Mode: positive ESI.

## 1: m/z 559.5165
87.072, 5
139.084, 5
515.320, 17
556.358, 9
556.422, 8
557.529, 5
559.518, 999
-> Tentative composition C34H68N2NaO2+. Another ion of the same compound would help confirm this. RT 10.4 min.

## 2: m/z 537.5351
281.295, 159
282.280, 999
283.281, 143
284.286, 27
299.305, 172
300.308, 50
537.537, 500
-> [M+H]+ of C34H68N2O2; a weak lead is N-[2-(hexadecanoylamino)ethyl]hexadecanamide, CCCCCCCCCCCCCCCC(=O)NCCNC(=O)CCCCCCCCCCCCCCC or something close to it. Likely class: Fatty Acyls. Estimated probability 0.68. RT 10.4 min.
Candidates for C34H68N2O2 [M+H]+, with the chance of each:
N-[2-(hexadecanoylamino)ethyl]hexadecanamide, CCCCCCCCCCCCCCCC(=O)NCCNC(=O)CCCCCCCCCCCCCCC 0.68
none of these 0.32
Peaks:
281.295 C18H37N2+
282.280 C18H36NO+
299.305 C18H39N2O+
537.537 precursor

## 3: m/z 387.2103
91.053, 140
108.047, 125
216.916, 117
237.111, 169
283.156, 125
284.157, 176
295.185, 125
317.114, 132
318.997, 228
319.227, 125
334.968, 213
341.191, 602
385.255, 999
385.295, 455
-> Tentative composition C22H31N2O2S+. This scan alone may not settle the call. RT 10.4 min.

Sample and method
Organism or sample type: Homo sapiens
Acquired on: maXis
Study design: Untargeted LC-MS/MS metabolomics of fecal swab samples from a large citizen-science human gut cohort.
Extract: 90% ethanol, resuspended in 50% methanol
Clinical group: healthy
Material: feces
Dataset: AmericanGut3K dataset
